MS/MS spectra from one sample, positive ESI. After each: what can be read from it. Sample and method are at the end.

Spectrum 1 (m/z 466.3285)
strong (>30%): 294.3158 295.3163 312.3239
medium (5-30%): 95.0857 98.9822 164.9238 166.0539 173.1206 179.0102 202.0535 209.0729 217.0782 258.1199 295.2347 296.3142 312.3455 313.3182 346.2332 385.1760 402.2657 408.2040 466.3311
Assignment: Ion formula C23H49NO6P+; adduct and structure open. Eluted at 7.6 min.

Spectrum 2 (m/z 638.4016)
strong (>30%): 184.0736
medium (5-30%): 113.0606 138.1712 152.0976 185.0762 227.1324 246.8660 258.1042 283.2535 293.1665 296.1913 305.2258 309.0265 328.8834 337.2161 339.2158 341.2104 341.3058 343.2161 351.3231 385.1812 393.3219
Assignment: Tentative composition C31H61NO10P+. Eluted at 7.7 min.
Peaks: 113.0606 = C6H9O2+; 184.0736 = C5H15NO4P+; 337.2161 = C23H29O2+; 339.2158 = C19H31O5+; 341.3058 = C21H41O3+; 393.3219 = C21H45O6+

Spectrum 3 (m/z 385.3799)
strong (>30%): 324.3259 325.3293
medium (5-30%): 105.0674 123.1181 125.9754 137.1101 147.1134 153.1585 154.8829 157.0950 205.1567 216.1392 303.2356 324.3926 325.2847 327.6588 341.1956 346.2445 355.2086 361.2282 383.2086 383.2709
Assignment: Tentative composition C23H49N2O2+. A better scan would help confirm this. Much of the strong signal is not assigned to this ion. Eluted at 7.7 min.

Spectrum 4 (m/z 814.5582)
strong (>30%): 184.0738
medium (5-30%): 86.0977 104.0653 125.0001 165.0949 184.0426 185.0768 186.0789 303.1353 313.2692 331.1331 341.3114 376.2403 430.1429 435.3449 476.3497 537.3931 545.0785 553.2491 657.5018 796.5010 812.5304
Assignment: Likely the lipid PC 36:4;O2 (C44H80NO10P, [M+H]+). Eluted at 8.7 min.
Peaks: 125.0001 = C2H6O4P+; 184.0738 = C5H15NO4P+; 303.1353 = C14H24O5P+; 331.1331 = C22H19O3+; 435.3449 = C27H47O4+; 476.3497 = C25H51NO5P+; 537.3931 = C28H58O7P+; 657.5018 = C41H70O4P+

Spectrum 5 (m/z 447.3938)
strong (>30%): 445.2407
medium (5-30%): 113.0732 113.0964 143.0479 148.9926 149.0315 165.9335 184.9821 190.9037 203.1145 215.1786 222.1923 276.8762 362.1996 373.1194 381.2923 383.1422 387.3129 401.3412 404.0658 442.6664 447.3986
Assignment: Fragments with one fitting formula: 113.0964 C7H13O+. No formula scored well. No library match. Eluted at 12.0 min.

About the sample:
Sample origin: Mus musculus
MS platform: maXis
Study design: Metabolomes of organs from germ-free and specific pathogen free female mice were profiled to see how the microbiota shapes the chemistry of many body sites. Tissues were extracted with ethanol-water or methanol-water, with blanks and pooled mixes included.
Genotype: germ free
Health: healthy
Extract: methanol-water (1:1)
Sex: female
Method: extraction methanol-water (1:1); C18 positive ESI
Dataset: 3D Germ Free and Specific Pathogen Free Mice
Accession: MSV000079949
